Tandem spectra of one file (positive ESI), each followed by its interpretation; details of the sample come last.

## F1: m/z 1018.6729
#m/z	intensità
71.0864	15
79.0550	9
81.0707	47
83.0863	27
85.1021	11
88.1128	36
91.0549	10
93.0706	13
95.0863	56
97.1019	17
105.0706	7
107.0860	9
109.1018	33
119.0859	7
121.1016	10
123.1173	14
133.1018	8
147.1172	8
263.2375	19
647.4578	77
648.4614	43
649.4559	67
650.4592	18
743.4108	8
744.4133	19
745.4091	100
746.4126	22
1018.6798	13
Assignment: Fragments with one fitting formula: 133.1018 C10H13+, 123.1173 C9H15+, 121.1016 C9H13+, 119.0859 C9H11+, 109.1018 C8H13+, 107.0860 C8H11+, 105.0706 C8H9+, 97.1019 C7H13+, 95.0863 C7H11+, 93.0706 C7H9+, 91.0549 C7H7+, 88.1128 C5H14N+, 85.1021 C6H13+, 83.0863 C6H11+, 81.0707 C6H9+, 79.0550 C6H7+, 71.0864 C5H11+. RT 16.1 min.

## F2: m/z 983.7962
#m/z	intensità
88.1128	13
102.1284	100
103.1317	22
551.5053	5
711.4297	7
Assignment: Fragments with one fitting formula: 102.1284 C6H16N+, 88.1128 C5H14N+. RT 15.9 min.

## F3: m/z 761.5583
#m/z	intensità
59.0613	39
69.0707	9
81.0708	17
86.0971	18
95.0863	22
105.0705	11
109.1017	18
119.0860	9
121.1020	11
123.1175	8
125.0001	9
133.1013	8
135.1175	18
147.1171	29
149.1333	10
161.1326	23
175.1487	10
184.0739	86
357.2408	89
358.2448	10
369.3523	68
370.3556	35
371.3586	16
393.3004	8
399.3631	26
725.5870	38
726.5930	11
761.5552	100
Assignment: Neutral losses: HCl to 725.5870. Fragments with one fitting formula: 149.1333 C11H17+, 135.1175 C10H15+, 123.1175 C9H15+, 121.1020 C9H13+, 119.0860 C9H11+, 109.1017 C8H13+, 105.0705 C8H9+, 95.0863 C7H11+, 86.0971 C5H12N+, 81.0708 C6H9+, 69.0707 C5H9+, 59.0613 C2H7N2+. RT 16.0 min.

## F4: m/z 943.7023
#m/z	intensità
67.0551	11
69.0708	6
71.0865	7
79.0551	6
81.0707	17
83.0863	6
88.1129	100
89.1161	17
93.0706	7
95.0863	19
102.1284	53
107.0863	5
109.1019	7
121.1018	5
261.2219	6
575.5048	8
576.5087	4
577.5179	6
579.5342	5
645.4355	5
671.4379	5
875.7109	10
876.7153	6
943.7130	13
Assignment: Fragments with one fitting formula: 109.1019 C8H13+, 102.1284 C6H16N+, 95.0863 C7H11+, 93.0706 C7H9+, 88.1129 C5H14N+, 83.0863 C6H11+, 81.0707 C6H9+, 79.0551 C6H7+, 71.0865 C5H11+, 69.0708 C5H9+, 67.0551 C5H7+. RT 16.0 min.

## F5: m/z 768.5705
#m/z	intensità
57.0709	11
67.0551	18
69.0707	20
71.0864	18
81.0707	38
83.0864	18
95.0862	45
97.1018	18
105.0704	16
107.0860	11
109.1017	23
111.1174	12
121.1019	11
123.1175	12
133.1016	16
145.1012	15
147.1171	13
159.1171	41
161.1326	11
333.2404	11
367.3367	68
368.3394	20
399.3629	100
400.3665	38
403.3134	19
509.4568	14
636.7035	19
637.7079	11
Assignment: Fragments with one fitting formula: 133.1016 C10H13+, 123.1175 C9H15+, 121.1019 C9H13+, 111.1174 C8H15+, 109.1017 C8H13+, 107.0860 C8H11+, 105.0704 C8H9+, 97.1018 C7H13+, 95.0862 C7H11+, 83.0864 C6H11+, 81.0707 C6H9+, 71.0864 C5H11+, 69.0707 C5H9+, 67.0551 C5H7+, 57.0709 C4H9+. RT 16.0 min.

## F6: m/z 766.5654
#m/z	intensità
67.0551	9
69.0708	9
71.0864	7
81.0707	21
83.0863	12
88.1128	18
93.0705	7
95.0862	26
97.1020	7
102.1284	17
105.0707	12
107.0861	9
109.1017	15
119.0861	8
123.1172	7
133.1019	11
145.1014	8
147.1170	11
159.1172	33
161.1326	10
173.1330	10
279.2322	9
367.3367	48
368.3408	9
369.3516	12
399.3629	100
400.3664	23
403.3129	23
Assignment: Fragments with one fitting formula: 133.1019 C10H13+, 123.1172 C9H15+, 119.0861 C9H11+, 109.1017 C8H13+, 107.0861 C8H11+, 105.0707 C8H9+, 102.1284 C6H16N+, 97.1020 C7H13+, 95.0862 C7H11+, 93.0705 C7H9+, 88.1128 C5H14N+, 83.0863 C6H11+, 81.0707 C6H9+, 71.0864 C5H11+, 69.0708 C5H9+, 67.0551 C5H7+. RT 16.0 min.

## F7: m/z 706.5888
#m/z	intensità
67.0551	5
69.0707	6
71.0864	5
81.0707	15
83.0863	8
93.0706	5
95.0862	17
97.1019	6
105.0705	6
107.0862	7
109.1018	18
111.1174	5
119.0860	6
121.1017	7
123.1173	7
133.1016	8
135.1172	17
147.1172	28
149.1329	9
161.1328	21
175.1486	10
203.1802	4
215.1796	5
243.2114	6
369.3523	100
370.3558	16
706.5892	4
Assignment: Fragments with one fitting formula: 135.1172 C10H15+, 133.1016 C10H13+, 123.1173 C9H15+, 121.1017 C9H13+, 119.0860 C9H11+, 109.1018 C8H13+, 107.0862 C8H11+, 105.0705 C8H9+, 97.1019 C7H13+, 95.0862 C7H11+, 93.0706 C7H9+, 83.0863 C6H11+, 81.0707 C6H9+, 69.0707 C5H9+, 67.0551 C5H7+. Ranked ion formulas (unconfirmed): C39H80NO9+ 0.11. RT 16.0 min.

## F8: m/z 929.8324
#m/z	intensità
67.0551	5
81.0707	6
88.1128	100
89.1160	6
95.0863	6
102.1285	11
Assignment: Fragments with one fitting formula: 102.1285 C6H16N+, 95.0863 C7H11+, 88.1128 C5H14N+, 81.0707 C6H9+. RT 16.0 min.

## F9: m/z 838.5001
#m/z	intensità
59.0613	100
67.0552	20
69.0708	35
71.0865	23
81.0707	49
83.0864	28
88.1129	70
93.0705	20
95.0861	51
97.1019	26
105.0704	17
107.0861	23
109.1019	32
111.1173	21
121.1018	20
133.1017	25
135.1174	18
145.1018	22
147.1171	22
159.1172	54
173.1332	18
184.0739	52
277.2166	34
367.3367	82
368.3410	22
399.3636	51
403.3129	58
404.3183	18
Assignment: Fragments with one fitting formula: 145.1018 C11H13+, 135.1174 C10H15+, 133.1017 C10H13+, 121.1018 C9H13+, 111.1173 C8H15+, 109.1019 C8H13+, 107.0861 C8H11+, 105.0704 C8H9+, 97.1019 C7H13+, 95.0861 C7H11+, 93.0705 C7H9+, 88.1129 C5H14N+, 83.0864 C6H11+, 81.0707 C6H9+, 71.0865 C5H11+, 69.0708 C5H9+, 67.0552 C5H7+, 59.0613 C2H7N2+. RT 16.1 min.

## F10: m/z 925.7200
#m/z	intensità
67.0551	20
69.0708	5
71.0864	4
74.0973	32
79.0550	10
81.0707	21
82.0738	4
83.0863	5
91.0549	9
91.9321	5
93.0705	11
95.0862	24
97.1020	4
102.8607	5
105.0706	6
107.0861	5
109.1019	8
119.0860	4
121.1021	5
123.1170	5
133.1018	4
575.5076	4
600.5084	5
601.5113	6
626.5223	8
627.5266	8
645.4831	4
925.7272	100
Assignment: Ion formula C59H98NaO6+; adduct and structure open. Class: Glycerolipids. A better scan would help confirm this. RT 16.0 min.
Assigned peaks: 925.7272 C59H98NaO6+ precursor; 133.1018 C10H13+; 123.1170 C9H15+; 121.1021 C9H13+; 119.0860 C9H11+; 109.1019 C8H13+; 107.0861 C8H11+; 105.0706 C8H9+; 97.1020 C7H13+; 95.0862 C7H11+; 93.0705 C7H9+; 91.0549 C7H7+; 83.0863 C6H11+; 81.0707 C6H9+; 79.0550 C6H7+; 71.0864 C5H11+; 69.0708 C5H9+; 67.0551 C5H7+

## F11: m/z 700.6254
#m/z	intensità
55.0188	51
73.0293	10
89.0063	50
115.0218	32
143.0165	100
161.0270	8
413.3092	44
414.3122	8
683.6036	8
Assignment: Ion formula probably C42H86NO4S+. RT 16.0 min.
Possible structures for C42H82O4S [M+NH4]+ (probability): CC(C)CCCCCCCCCCCCCCCOC(=O)CCSCCC(=O)OCCCCCCCCCCCCCCCC(C)C, p=0.20; octadecyl 3-(3-octadecoxy-3-oxopropyl)sulfanylpropanoate, CCCCCCCCCCCCCCCCCCOC(=O)CCSCCC(=O)OCCCCCCCCCCCCCCCCCC, p=0.11; CCCCCCCCC(CCCCCCCC)COC(=O)CCSCCC(=O)OCC(CCCCCCCC)CCCCCCCC, p=0.07; none of these, p=0.62
Assigned peaks: 683.6036 C42H83O4S+ (NH3 lost); 161.0270 C6H9O3S+; 143.0165 C6H7O2S+; 115.0218 C5H7OS+; 89.0063 C3H5OS+; 73.0293 C3H5O2+; 55.0188 C3H3O+

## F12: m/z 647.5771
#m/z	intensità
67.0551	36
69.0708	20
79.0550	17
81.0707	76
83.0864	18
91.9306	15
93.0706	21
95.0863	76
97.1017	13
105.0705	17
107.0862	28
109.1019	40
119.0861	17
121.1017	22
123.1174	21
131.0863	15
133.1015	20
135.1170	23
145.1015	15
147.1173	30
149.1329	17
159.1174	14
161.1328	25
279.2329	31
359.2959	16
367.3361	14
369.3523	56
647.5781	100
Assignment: A weak lead: CE 18:3, C45H74O2, [M+H]+. RT 15.9 min.
Assigned peaks: 647.5781 C45H75O2+ precursor; 369.3523 C27H45+; 367.3361 C27H43+; 359.2959 C24H39O2+; 279.2329 C18H31O2+; 161.1328 C12H17+; 159.1174 C12H15+; 149.1329 C11H17+; 147.1173 C11H15+; 145.1015 C11H13+; 135.1170 C10H15+; 133.1015 C10H13+; 131.0863 C10H11+; 123.1174 C9H15+; 121.1017 C9H13+; 119.0861 C9H11+; 109.1019 C8H13+; 107.0862 C8H11+; 105.0705 C8H9+; 97.1017 C7H13+; 95.0863 C7H11+; 93.0706 C7H9+; 83.0864 C6H11+; 81.0707 C6H9+; 79.0550 C6H7+; 69.0708 C5H9+; 67.0551 C5H7+

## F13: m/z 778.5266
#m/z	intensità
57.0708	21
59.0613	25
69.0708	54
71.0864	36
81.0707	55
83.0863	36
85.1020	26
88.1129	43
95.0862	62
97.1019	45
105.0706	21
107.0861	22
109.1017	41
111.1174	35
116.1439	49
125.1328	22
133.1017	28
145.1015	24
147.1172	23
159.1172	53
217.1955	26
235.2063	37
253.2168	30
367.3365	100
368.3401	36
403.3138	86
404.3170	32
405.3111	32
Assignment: Fragments with one fitting formula: 133.1017 C10H13+, 125.1328 C9H17+, 116.1439 C7H18N+, 111.1174 C8H15+, 109.1017 C8H13+, 107.0861 C8H11+, 105.0706 C8H9+, 97.1019 C7H13+, 95.0862 C7H11+, 88.1129 C5H14N+, 85.1020 C6H13+, 83.0863 C6H11+, 81.0707 C6H9+, 71.0864 C5H11+, 69.0708 C5H9+, 59.0613 C2H7N2+, 57.0708 C4H9+. RT 16.0 min.

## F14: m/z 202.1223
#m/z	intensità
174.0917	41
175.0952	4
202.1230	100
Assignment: [M+H]+ of C13H15NO; best candidate, uncertain: 6-ethoxy-2,4-dimethylquinoline, CCOc1ccc2nc(C)cc(C)c2c1. RT 16.0 min.
Possible structures for C13H15NO [M+H]+ (probability): 6-ethoxy-2,4-dimethylquinoline, CCOc1ccc2nc(C)cc(C)c2c1, p=0.66; none of these, p=0.34
Assigned peaks: 202.1230 C13H16NO+ precursor; 174.0917 C11H12NO+ (C2H4 lost)

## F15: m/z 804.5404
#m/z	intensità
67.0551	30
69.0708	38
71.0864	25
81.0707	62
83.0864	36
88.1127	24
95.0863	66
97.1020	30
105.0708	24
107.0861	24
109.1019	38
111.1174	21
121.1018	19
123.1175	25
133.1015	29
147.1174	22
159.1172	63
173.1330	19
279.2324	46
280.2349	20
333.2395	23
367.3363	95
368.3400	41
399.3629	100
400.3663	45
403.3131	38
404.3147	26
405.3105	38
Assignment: Fragments with one fitting formula: 147.1174 C11H15+, 123.1175 C9H15+, 121.1018 C9H13+, 111.1174 C8H15+, 109.1019 C8H13+, 107.0861 C8H11+, 105.0708 C8H9+, 97.1020 C7H13+, 95.0863 C7H11+, 88.1127 C5H14N+, 83.0864 C6H11+, 81.0707 C6H9+, 71.0864 C5H11+, 69.0708 C5H9+, 67.0551 C5H7+. RT 16.0 min.

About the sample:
Organism or sample type: Homo sapiens
MS platform: Q-Exactive
Preparation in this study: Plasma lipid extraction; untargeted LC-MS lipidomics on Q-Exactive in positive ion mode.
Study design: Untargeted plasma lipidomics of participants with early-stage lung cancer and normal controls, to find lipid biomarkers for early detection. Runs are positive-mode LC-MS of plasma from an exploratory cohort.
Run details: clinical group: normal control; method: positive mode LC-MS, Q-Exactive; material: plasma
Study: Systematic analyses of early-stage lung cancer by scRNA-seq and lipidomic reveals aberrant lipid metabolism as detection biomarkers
